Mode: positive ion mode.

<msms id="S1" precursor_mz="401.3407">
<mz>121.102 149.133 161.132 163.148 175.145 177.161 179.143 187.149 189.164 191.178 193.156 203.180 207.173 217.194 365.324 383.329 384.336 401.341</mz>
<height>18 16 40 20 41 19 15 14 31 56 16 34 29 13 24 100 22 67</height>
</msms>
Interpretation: The ion is C27H45O2+. This scan alone may not settle the call. Estimated probability 0.95. RT 11.8 min.

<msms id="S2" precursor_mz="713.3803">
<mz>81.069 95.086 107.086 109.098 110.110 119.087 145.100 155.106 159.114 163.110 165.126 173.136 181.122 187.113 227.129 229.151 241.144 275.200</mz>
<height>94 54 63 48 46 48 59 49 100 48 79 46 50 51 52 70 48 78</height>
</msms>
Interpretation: The ion is C42H53N2O8+. This ion alone may not settle the call. Estimated probability 0.97. RT 11.8 min.

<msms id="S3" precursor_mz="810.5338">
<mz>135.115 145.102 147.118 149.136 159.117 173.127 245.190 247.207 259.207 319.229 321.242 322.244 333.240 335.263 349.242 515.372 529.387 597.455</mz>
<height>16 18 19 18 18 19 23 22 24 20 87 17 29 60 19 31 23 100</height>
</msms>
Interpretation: Fragments with one fitting formula: 159.117 C12H15+. RT 11.8 min.

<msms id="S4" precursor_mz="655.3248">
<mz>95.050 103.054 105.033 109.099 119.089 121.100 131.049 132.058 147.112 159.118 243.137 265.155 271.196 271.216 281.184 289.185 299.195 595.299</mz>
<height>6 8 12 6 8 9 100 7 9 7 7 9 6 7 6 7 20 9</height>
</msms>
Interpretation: Fragments with one fitting formula: 147.112 C6H15N2O2+, 103.054 C8H7+. RT 11.9 min.

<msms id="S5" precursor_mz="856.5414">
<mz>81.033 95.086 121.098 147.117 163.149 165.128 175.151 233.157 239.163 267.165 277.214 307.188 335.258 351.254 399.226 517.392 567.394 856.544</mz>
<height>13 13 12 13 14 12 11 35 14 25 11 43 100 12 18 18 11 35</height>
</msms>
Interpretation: Main product ions: 335.258 C21H35O3+, 307.188 C18H27O4+. Ion formula probably C45H78NO14+. Estimated probability 0.52. RT 11.9 min.

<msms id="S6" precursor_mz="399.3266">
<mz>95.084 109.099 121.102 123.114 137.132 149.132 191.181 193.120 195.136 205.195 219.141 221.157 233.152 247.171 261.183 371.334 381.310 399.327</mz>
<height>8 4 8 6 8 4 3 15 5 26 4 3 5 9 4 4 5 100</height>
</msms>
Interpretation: Fragments: 205.195 C15H25+, 137.132 C10H17+. The ion is C27H43O2+. RT 11.9 min.

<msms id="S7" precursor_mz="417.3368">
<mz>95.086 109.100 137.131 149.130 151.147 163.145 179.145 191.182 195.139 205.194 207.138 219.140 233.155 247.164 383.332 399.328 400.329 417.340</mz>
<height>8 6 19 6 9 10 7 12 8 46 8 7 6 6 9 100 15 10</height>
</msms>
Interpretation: Main product ions: 207.138 C13H19O2+, 205.194 C15H25+, 137.131 C10H17+. The ion is C27H45O3+. RT 11.9 min.

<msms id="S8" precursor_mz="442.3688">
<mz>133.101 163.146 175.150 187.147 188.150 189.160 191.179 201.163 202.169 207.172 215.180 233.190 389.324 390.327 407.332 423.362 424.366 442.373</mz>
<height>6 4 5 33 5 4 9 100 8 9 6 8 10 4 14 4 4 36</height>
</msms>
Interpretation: Ion formula probably C29H48NO2+. This ion alone may not settle the call. Estimated probability 0.80. RT 11.9 min.

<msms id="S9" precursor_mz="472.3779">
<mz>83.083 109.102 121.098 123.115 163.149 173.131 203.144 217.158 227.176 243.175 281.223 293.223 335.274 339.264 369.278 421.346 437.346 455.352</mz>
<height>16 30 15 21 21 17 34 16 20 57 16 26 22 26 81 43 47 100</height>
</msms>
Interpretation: The ion is C30H50NO3+. This scan alone may not settle the call. RT 11.9 min.

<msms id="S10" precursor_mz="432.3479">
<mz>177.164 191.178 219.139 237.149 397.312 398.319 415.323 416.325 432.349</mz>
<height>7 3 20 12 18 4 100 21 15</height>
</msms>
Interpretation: Ion formula probably C27H46NO3+. This ion alone may not settle the call. RT 11.9 min.

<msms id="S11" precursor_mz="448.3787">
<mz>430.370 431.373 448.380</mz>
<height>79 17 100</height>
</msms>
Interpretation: Ion formula probably C28H50NO3+. RT 11.9 min.

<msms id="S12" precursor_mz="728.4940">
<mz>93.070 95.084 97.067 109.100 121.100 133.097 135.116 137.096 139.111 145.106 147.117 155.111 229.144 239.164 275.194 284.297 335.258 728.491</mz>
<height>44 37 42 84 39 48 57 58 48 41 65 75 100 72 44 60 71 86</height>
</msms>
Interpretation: Fragments: 239.164 C14H23O3+, 109.100 C8H13+. Ion formula probably C39H70NO11+. RT 12.0 min.

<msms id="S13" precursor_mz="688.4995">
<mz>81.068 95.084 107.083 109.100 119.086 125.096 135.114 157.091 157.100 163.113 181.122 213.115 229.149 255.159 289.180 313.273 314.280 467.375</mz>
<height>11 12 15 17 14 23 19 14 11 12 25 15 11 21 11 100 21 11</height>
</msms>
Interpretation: Ion formula probably C37H70NO10+. This spectrum alone may not be enough to confirm it. Estimated probability 0.51. RT 12.1 min.

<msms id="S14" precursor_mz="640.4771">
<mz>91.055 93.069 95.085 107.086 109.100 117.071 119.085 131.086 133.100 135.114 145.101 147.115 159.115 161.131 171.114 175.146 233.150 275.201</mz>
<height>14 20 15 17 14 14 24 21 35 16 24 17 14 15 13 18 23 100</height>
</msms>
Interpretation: Fragments with one fitting formula: 145.101 C11H13+, 119.085 C9H11+, 107.086 C8H11+, 95.085 C7H11+. RT 12.1 min.

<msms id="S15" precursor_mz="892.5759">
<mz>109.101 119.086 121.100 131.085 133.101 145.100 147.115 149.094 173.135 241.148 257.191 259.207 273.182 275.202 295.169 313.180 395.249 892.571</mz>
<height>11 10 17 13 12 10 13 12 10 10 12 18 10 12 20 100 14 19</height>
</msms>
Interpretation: Fragments with one fitting formula: 131.085 C10H11+, 119.086 C9H11+, 109.101 C8H13+. RT 12.1 min.

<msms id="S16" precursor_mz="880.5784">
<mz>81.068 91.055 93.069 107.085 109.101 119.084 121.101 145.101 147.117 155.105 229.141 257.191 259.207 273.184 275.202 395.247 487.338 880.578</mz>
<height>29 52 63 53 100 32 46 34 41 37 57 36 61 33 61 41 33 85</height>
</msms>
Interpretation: Fragments: 109.101 C8H13+, 107.085 C8H11+, 93.069 C7H9+. Ion formula probably C48H82NO13+. RT 12.1 min.

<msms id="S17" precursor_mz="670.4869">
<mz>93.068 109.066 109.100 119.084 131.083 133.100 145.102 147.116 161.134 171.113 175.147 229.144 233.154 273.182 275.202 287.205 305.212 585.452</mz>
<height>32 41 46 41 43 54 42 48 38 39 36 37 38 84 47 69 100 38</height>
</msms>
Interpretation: Fragments with one fitting formula: 147.116 C11H15+. RT 12.1 min.

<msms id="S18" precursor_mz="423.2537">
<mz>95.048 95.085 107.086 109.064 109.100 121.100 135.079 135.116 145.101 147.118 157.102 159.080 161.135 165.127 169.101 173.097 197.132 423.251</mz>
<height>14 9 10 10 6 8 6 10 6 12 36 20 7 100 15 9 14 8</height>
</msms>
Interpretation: Fragments with one fitting formula: 169.101 C13H13+, 165.127 C11H17O+, 145.101 C11H13+, 109.100 C8H13+, 95.085 C7H11+. RT 12.1 min.

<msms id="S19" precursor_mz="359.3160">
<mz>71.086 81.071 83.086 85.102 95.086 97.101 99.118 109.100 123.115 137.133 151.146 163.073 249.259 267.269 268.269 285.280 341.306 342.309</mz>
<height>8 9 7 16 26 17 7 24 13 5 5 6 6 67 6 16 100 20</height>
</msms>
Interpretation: Likely the lipid MG 18:0 (C21H42O4, [M+H]+). Estimated probability 0.77. RT 12.2 min.

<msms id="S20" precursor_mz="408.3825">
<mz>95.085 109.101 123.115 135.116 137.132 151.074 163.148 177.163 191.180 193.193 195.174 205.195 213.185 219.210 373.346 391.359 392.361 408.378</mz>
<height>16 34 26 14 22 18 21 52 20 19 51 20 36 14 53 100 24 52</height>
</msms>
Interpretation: Fragments with one fitting formula: 163.148 C12H19+, 137.132 C10H17+, 135.116 C10H15+, 109.101 C8H13+, 95.085 C7H11+. RT 12.3 min.

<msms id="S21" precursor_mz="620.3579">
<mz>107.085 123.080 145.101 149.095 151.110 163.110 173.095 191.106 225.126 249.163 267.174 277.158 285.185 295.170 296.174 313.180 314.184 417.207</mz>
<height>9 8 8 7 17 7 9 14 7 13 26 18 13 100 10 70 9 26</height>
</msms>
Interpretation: Fragments with one fitting formula: 145.101 C11H13+, 107.085 C8H11+. RT 12.3 min.

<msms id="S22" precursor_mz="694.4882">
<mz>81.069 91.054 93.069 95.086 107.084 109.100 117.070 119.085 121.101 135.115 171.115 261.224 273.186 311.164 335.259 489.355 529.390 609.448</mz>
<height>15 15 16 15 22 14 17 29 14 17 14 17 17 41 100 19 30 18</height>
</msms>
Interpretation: Fragments with one fitting formula: 119.085 C9H11+, 117.070 C9H9+, 95.086 C7H11+, 91.054 C7H7+. RT 12.3 min.

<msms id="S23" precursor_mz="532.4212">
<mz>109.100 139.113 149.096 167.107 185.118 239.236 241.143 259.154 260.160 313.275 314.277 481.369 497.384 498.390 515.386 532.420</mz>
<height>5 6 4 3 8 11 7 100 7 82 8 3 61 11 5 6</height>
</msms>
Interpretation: Ion formula probably C29H58NO7+. This ion alone may not settle the call. Estimated probability 0.54. RT 12.3 min.

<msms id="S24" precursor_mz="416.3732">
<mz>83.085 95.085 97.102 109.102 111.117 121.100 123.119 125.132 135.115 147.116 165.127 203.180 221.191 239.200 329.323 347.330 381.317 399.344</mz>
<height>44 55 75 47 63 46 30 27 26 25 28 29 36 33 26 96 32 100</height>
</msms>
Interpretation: Fragments: 111.117 C8H15+, 97.102 C7H13+. Ion formula probably C24H50NO4+. RT 12.3 min.

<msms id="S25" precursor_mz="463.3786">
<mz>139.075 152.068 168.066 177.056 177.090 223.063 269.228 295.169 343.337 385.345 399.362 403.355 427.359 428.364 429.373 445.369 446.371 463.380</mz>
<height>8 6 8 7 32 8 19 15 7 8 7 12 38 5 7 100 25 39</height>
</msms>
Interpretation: Ion formula probably C29H51O4+. This ion alone may not settle the call. RT 12.4 min.

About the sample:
Sample origin: Euphorbia segetalis
Acquired on: Maxis II q-TOF
Preparation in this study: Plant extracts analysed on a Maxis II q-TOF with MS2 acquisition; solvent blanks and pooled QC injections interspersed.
Title: Various plant parts
